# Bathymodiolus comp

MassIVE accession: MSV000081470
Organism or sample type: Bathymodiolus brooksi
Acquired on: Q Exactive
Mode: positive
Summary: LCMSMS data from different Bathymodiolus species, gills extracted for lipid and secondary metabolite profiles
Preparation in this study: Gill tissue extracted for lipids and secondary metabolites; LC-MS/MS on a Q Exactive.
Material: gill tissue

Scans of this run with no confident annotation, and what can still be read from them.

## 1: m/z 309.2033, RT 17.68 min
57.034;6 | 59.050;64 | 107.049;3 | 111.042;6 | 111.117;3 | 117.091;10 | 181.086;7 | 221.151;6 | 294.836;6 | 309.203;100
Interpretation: Tentatively 2,2,4-Trimethyl-1,3-pentadienol diisobutyrate, CC(C)C(=O)OCC(C)(C)C(OC(=O)C(C)C)C(C)C (C16H30O4, [M+Na]+). Confidence 0.52.
Peak assignments: 309.203 C16H30NaO4+ precursor | 221.151 C12H22NaO2+ loss of C4H8O2 | 117.091 C6H13O2+ loss of C10H17NaO2 | 111.117 C8H15+ loss of C8H15NaO4 | 111.042 C4H8NaO2+ loss of C12H22O2 | 107.049 C7H7O+ | 59.050 C3H7O+ | 57.034 C3H5O+
Chance of each structure for C16H30O4 [M+Na]+: 2,2,4-Trimethyl-1,3-pentadienol diisobutyrate, CC(C)C(=O)OCC(C)(C)C(OC(=O)C(C)C)C(C)C 52% | none of these 48%

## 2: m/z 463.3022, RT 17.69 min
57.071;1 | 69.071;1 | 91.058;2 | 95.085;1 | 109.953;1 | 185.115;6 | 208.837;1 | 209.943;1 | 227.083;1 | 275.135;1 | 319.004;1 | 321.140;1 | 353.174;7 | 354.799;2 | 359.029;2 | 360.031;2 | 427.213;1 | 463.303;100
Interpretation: Small ions: 95.085 C7H11+, 57.071 C4H9+.

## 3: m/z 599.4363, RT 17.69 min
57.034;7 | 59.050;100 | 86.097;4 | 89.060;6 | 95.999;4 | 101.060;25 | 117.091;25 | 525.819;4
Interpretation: [M+H]+ of C30H62O11; a weak lead is CC(O)COC(C)COC(C)COC(C)COC(C)COCC(C)OCC(C)OCC(C)OCC(C)OCC(C)O or something close to it. Class: Organooxygen compounds. Confidence 0.52.
Peak assignments: 117.091 C6H13O2+ | 101.060 C5H9O2+ | 89.060 C4H9O2+ | 59.050 C3H7O+ | 57.034 C3H5O+
Chance of each structure for C30H62O11 [M+H]+: PPG (10), CC(O)COC(C)COC(C)COC(C)COC(C)COC(C)COC(C)COC(C)COC(C)COC(C)CO 30% | CC(O)COC(C)COC(C)COC(C)COC(C)COCC(C)OCC(C)OCC(C)OCC(C)OCC(C)O 13% | none of these 57%

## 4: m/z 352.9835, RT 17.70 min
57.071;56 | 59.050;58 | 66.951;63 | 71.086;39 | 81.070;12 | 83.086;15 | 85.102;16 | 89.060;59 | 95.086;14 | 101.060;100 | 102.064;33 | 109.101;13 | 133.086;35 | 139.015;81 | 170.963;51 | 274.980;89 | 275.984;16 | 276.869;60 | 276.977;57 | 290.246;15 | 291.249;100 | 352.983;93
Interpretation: Small ions: 133.086 C6H13O3+, 109.101 C8H13+, 101.060 C5H9O2+, 95.086 C7H11+, 89.060 C4H9O2+, 85.102 C6H13+, 83.086 C6H11+, 81.070 C6H9+, 71.086 C5H11+. Possible markers: 133.086 (polyethylene glycol unit), 89.060 (polyethylene glycol unit).

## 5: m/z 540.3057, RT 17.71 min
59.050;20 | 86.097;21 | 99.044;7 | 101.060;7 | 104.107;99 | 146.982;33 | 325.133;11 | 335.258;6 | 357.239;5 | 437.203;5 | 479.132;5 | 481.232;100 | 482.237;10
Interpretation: Ion formula C26H48NNaO7P+; adduct and structure open. Class: Glycerophospholipids. Confidence 0.99.
Peak assignments: 335.258 C21H35O3+ | 146.982 C2H5NaO4P+ | 104.107 C5H14NO+ | 101.060 C5H9O2+ | 99.044 C5H7O2+ | 86.097 C5H12N+ | 59.050 C3H7O+

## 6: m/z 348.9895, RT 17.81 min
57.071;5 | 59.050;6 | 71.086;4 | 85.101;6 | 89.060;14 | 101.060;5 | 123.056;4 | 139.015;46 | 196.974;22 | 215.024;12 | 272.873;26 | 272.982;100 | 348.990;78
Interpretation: Likely Tris(1-chloro-2-propyl)phosphate, CC(CCl)OP(=O)(OC(C)CCl)OC(C)CCl or a close isomer (C9H18Cl3O4P, [M+Na]+). Confidence 0.81.
Peak assignments: 348.990 C9H18Cl3NaO4P+ precursor | 85.101 C6H13+ | 71.086 C5H11+ | 59.050 C3H7O+ | 57.071 C4H9+
Chance of each structure for C9H18Cl3O4P [M+Na]+: Tris(1-chloro-2-propyl)phosphate, CC(CCl)OP(=O)(OC(C)CCl)OC(C)CCl 47% | Tris(3-chloropropyl) phosphate, O=P(OCCCCl)(OCCCCl)OCCCCl 9% | Tris(2-chloropropyl) phosphate, CC(Cl)COP(=O)(OCC(C)Cl)OCC(C)Cl 6% | bis(1-chloropropan-2-yl) 2-chloropropyl phosphate, CC(Cl)COP(=O)(OC(C)CCl)OC(C)CCl 5% | none of these 33%

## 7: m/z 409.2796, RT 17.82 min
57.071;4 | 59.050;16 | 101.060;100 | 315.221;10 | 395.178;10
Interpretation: Ion C20H41O8+, likely [M+H]+ of C20H40O8; structure open. Confidence 0.74.
Peak assignments: 101.060 C5H9O2+ | 59.050 C3H7O+ | 57.071 C4H9+
Chance of each structure for C20H40O8 [M+H]+: CC(=O)OCC(C)OCC(C)OCC(C)OCC(C)OCC(C)OCC(C)O (in silico) 5% | CC(=O)OC(C)COC(C)COC(C)COC(C)COC(C)COC(C)CO (in silico) 5% | none of these 90%

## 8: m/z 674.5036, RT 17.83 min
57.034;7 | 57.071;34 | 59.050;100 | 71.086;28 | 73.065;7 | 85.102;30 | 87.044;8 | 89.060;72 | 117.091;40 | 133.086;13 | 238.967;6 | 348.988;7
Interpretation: Ion C33H72NO12+, likely [M+NH4]+ of C33H68O12; structure open. Confidence 0.77.
Peak assignments: 133.086 C6H13O3+ | 117.091 C6H13O2+ | 89.060 C4H9O2+ | 87.044 C4H7O2+ | 85.102 C6H13+ | 73.065 C4H9O+ | 71.086 C5H11+ | 59.050 C3H7O+ | 57.071 C4H9+ | 57.034 C3H5O+

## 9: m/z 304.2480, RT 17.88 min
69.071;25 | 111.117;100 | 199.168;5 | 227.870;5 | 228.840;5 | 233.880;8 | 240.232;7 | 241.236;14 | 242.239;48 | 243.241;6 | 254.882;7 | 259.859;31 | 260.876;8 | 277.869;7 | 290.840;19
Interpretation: Tentatively 2,2,4-Trimethyl-1,3-pentadienol diisobutyrate, CC(C)C(=O)OCC(C)(C)C(OC(=O)C(C)C)C(C)C (C16H30O4, [M+NH4]+). Confidence 0.69.
Peak assignments: 111.117 C8H15+ loss of C8H19NO4 | 69.071 C5H9+
Chance of each structure for C16H30O4 [M+NH4]+: 2,2,4-Trimethyl-1,3-pentadienol diisobutyrate, CC(C)C(=O)OCC(C)(C)C(OC(=O)C(C)C)C(C)C 69% | (3-butanoyloxy-2,2,4-trimethylpentyl) butanoate, CCCC(=O)OCC(C)(C)C(OC(=O)CCC)C(C)C 5% | none of these 26%

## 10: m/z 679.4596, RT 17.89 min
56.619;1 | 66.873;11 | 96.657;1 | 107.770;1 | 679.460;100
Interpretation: Ion formula C33H68NaO12+; adduct and structure open. Another ion of the same compound would help confirm this.

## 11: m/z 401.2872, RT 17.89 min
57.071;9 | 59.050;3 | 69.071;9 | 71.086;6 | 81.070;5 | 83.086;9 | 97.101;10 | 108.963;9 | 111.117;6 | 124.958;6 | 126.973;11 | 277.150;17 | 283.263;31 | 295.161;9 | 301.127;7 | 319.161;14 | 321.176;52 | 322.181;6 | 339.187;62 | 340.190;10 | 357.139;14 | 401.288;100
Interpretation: Small ions: 111.117 C8H15+, 97.101 C7H13+, 83.086 C6H11+, 81.070 C6H9+, 71.086 C5H11+, 69.071 C5H9+.

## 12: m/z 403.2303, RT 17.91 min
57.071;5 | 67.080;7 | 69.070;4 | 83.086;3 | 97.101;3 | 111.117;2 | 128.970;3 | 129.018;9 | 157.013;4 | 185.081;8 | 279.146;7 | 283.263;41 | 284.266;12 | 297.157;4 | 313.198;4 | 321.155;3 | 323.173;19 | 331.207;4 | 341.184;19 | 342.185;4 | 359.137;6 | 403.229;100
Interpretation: Small ions: 97.101 C7H13+, 83.086 C6H11+, 69.070 C5H9+, 57.071 C4H9+.

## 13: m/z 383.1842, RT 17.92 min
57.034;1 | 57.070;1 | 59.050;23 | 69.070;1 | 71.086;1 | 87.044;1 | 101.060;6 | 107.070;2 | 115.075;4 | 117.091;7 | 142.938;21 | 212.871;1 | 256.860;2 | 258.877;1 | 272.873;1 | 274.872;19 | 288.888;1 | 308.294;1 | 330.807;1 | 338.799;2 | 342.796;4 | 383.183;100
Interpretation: Small ions: 117.091 C6H13O2+, 115.075 C6H11O2+, 107.070 C4H11O3+, 101.060 C5H9O2+, 87.044 C4H7O2+, 71.086 C5H11+, 69.070 C5H9+, 57.070 C4H9+, 57.034 C3H5O+.

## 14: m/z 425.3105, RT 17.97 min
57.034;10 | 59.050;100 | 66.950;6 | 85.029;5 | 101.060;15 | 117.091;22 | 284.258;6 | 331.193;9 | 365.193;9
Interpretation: Tentatively PPG (7), CC(O)COC(C)COC(C)COC(C)COC(C)COC(C)COC(C)CO (C21H44O8, [M+H]+). Confidence 0.70.
Peak assignments: 117.091 C6H13O2+ | 101.060 C5H9O2+ | 85.029 C4H5O2+ | 59.050 C3H7O+ | 57.034 C3H5O+
Chance of each structure for C21H44O8 [M+H]+: PPG (7), CC(O)COC(C)COC(C)COC(C)COC(C)COC(C)COC(C)CO 70% | none of these 30%

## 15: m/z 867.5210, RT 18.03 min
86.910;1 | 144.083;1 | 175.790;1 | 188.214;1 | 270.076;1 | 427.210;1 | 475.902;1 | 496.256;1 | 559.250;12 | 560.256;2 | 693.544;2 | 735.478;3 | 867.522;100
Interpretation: Ion formula probably C48H76NaO12+. A better scan would help confirm this.

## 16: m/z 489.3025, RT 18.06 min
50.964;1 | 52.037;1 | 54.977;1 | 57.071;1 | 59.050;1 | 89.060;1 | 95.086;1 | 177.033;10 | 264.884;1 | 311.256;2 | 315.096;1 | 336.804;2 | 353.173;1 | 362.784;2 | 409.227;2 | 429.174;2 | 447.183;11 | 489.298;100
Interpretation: Small ions: 95.086 C7H11+, 89.060 C4H9O2+.

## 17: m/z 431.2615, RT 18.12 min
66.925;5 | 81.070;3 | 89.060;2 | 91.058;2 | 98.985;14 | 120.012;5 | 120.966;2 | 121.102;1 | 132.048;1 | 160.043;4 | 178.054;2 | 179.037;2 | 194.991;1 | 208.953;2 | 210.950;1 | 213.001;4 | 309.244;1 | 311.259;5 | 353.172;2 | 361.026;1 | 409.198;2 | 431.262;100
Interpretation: Ion formula probably C20H40NaO8+. Another ion of the same compound would help confirm this.

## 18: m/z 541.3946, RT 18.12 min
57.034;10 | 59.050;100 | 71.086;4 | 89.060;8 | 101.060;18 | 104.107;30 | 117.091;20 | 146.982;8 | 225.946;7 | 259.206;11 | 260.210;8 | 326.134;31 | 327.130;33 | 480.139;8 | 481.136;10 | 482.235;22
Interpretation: Tentatively PPG (9), CC(O)COC(C)COC(C)COC(C)COC(C)COC(C)COC(C)COC(C)COC(C)CO (C27H56O10, [M+H]+). Confidence 0.69.
Peak assignments: 259.206 C18H27O+ | 117.091 C6H13O2+ | 101.060 C5H9O2+ | 89.060 C4H9O2+ | 71.086 C5H11+ | 59.050 C3H7O+ | 57.034 C3H5O+
Chance of each structure for C27H56O10 [M+H]+: PPG (9), CC(O)COC(C)COC(C)COC(C)COC(C)COC(C)COC(C)COC(C)COC(C)CO 69% | none of these 31%

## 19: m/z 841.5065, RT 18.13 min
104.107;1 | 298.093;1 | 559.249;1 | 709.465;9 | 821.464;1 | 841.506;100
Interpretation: Ion formula probably C46H74NaO12+.

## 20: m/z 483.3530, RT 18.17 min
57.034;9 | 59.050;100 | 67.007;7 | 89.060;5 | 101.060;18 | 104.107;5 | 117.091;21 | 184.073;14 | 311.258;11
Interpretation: Tentatively PPG (8), CC(O)COC(C)COC(C)COC(C)COC(C)COC(C)COC(C)COC(C)CO (C24H50O9, [M+H]+). Confidence 0.56.
Peak assignments: 184.073 C9H12O4+• | 117.091 C6H13O2+ | 101.060 C5H9O2+ | 89.060 C4H9O2+ | 59.050 C3H7O+ | 57.034 C3H5O+
Chance of each structure for C24H50O9 [M+H]+: PPG (8), CC(O)COC(C)COC(C)COC(C)COC(C)COC(C)COC(C)COC(C)CO 56% | none of these 44%

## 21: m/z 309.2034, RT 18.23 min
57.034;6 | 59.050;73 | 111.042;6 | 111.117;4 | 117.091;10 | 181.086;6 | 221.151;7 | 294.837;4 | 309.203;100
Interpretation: Tentatively 2,2,4-Trimethyl-1,3-pentadienol diisobutyrate, CC(C)C(=O)OCC(C)(C)C(OC(=O)C(C)C)C(C)C (C16H30O4, [M+Na]+). Confidence 0.52.
Peak assignments: 309.203 C16H30NaO4+ precursor | 221.151 C12H22NaO2+ loss of C4H8O2 | 117.091 C6H13O2+ loss of C10H17NaO2 | 111.117 C8H15+ loss of C8H15NaO4 | 111.042 C4H8NaO2+ loss of C12H22O2 | 59.050 C3H7O+ | 57.034 C3H5O+
Chance of each structure for C16H30O4 [M+Na]+: 2,2,4-Trimethyl-1,3-pentadienol diisobutyrate, CC(C)C(=O)OCC(C)(C)C(OC(=O)C(C)C)C(C)C 52% | none of these 48%

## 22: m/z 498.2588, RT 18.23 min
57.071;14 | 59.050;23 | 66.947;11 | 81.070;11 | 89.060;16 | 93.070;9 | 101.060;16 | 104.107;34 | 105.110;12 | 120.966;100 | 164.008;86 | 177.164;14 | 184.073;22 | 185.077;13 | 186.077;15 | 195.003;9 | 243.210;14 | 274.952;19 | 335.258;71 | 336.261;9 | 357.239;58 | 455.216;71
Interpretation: Ion formula C23H42NNaO7P+; adduct and structure open. Confidence 0.97.
Peak assignments: 335.258 C19H36NaO3+ loss of C4H6NO4P | 195.003 C3H9NaO6P+ | 186.077 C8H12NO4+ | 177.164 C13H21+ | 164.008 C2H8NNaO4P+ | 104.107 C5H14NO+ | 101.060 C5H9O2+ | 93.070 C7H9+ | 89.060 C4H9O2+ | 81.070 C6H9+ | 59.050 C3H7O+ | 57.071 C4H9+
